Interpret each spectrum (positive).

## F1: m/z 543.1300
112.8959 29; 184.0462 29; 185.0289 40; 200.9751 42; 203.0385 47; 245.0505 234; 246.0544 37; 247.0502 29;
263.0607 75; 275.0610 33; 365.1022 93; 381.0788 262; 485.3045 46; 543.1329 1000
Losses from the precursor: C6H10O5 to 381.0788. Elutes at 17 s.

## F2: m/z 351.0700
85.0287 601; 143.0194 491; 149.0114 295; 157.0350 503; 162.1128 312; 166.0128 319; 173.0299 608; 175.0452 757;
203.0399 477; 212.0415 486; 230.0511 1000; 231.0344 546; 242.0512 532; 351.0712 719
Low-mass fragments fit 85.0287 C4H5O2+. Elutes at 18 s.

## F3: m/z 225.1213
73.0288 120 [C3H5O2+ (C6H13N2NaO lost)]; 85.0286 203 [C4H5O2+ (C5H13N2NaO lost)]; 96.0446 148 [C5H6NO+ (C4H12NNaO2 lost)]; 97.0285 157 [C5H5O2+ (C4H13N2NaO lost)]; 99.0441 103 [C5H7O2+ (C4H11N2NaO lost)]; 112.0507 703; 130.0501 104 [C5H8NO3+ (C4H10NNa lost)]; 139.0843 133 [C5H12N2NaO+ (C4H6O2 lost)];
149.0123 129; 167.0323 195; 206.1019 115; 207.1107 1000 [C9H16N2NaO2+ (H2O lost)]; 208.1140 114; 225.1213 952 [C9H18N2NaO3+ (precursor)]
Best ion formula, uncertain: C9H18N2NaO3+. Elutes at 20 s.
Candidates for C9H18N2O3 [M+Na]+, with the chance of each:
  Ala-Leu, CC(C)CC(NC(=O)C(C)N)C(=O)O (26%)
  N2-acetyl,N6-methyllysine, CNCCCCC(NC(C)=O)C(=O)O (5%)
  something else (69%)

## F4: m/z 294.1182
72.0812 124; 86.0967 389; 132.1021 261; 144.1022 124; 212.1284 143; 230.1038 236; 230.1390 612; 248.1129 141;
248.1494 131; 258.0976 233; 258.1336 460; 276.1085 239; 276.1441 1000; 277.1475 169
Best ion formula, uncertain: C11H20NO8+. Elutes at 22 s.

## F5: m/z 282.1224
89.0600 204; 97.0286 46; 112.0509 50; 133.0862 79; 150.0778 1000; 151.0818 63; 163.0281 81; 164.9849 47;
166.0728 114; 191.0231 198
Low-mass fragments fit 133.0862 C6H13O3+, 89.0600 C4H9O2+. Commonly read as 89.0600 (polyethylene glycol unit), though other structures fit. Elutes at 22 s.

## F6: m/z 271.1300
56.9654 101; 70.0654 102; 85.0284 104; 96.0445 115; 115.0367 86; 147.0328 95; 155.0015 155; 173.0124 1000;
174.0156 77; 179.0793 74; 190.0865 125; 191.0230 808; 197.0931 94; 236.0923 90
Low-mass fragments fit 85.0284 C4H5O2+, 70.0654 C4H8N+. Elutes at 30 s.

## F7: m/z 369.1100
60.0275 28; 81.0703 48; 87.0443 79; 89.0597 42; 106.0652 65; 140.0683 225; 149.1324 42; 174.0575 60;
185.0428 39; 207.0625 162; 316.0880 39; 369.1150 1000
Low-mass fragments fit 149.1324 C11H17+, 106.0652 C7H8N+, 89.0597 C4H9O2+, 87.0443 C4H7O2+, 81.0703 C6H9+. Commonly read as 89.0597 (polyethylene glycol unit), though other structures fit. Elutes at 50 s.

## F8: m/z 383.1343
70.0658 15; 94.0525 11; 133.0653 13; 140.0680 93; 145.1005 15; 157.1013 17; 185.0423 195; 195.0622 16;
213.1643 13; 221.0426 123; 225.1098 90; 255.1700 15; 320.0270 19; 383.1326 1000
Low-mass fragments fit 157.1013 C12H13+, 70.0658 C4H8N+. Elutes at 85 s.

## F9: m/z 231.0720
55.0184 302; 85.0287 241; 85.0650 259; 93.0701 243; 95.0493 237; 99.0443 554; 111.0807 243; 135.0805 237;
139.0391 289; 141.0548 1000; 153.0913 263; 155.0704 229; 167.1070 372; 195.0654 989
Unassigned. Elutes at 90 s.

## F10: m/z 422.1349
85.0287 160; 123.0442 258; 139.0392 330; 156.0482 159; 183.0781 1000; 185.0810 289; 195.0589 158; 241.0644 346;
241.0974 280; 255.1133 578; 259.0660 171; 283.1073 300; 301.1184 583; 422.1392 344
Low-mass fragments fit 85.0287 C4H5O2+. Elutes at 102 s.

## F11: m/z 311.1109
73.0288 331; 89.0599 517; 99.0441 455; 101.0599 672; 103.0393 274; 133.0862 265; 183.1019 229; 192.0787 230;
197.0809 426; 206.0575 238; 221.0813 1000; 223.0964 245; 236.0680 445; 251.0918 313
Low-mass fragments fit 133.0862 C6H13O3+, 103.0393 C4H7O3+, 89.0599 C4H9O2+, 73.0288 C3H5O2+. Commonly read as 133.0862 (polyethylene glycol unit), 89.0599 (polyethylene glycol unit), though other structures fit. Candidate ion formulas, none certain: C13H20NaO7+ (93% of fragment height). Elutes at 103 s.

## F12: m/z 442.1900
84.0446 136 [C4H6NO+]; 102.0553 189 [C4H8NO2+]; 130.0500 282 [C5H8NO3+]; 199.1486 148 [C15H19+]; 251.1796 223 [C19H23+ (C2H9NO7S lost)]; 269.1897 149 [C19H25O+ (C2H7NO6S lost)]; 298.2163 484 [C20H28NO+ (CH4O6S lost)]; 299.2195 102;
316.2271 218 [C20H30NO2+ (CH2O5S lost)]; 344.2226 522 [C21H30NO3+ (H2O4S lost)]; 345.2267 152; 362.2335 212 [C21H32NO4+ (SO3 lost)]; 396.1845 362 [C20H30NO5S+ (CH2O2 lost)]; 442.1898 1000 [C21H32NO7S+ (precursor)]
Best ion formula, uncertain: C21H32NO7S+. Elutes at 108 s.

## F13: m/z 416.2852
89.0599 1000 [C4H9O2+]; 133.0861 793 [C6H13O3+]; 134.0895 51; 177.1123 284 [C8H17O4+]; 283.1748 46 [C12H27O7+ (C6H15NO2 lost)]; 371.2280 463 [C16H35O9+ (C2H7N lost)]; 372.2319 91; 416.2861 106 [C18H42NO9+ (precursor)]
Likely formula C18H38O9 ([M+NH4]+, ion C18H42NO9+). Likely class: Organooxygen compounds. Elutes at 109 s.
Candidates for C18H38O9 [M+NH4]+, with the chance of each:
  3,6,9,12,15,18,21,24-octaoxahexacosan-1-ol, CCOCCOCCOCCOCCOCCOCCOCCOCCO (41%)
  something else (59%)

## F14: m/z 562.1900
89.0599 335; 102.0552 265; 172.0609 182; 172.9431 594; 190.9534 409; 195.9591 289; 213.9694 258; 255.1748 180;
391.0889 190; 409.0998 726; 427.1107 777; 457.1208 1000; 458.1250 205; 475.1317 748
Low-mass fragments fit 102.0552 C4H8NO2+, 89.0599 C4H9O2+. Commonly read as 89.0599 (polyethylene glycol unit), though other structures fit. Elutes at 112 s.

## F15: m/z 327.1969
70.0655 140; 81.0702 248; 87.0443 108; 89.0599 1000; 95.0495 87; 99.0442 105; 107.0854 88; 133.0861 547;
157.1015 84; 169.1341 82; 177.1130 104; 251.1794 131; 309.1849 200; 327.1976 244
Low-mass fragments fit 169.1341 C9H17N2O+, 157.1015 C12H13+, 107.0854 C8H11+, 95.0495 C6H7O+, 89.0599 C4H9O2+, 87.0443 C4H7O2+, 81.0702 C6H9+, 70.0655 C4H8N+. Commonly read as 89.0599 (polyethylene glycol unit), though other structures fit. Elutes at 113 s.

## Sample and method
Sample origin: Homo sapiens
MS platform: Q Exactive
Material: feces
Method: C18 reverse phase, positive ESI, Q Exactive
Time: day 4
Extract: ethanol-water (9:1)
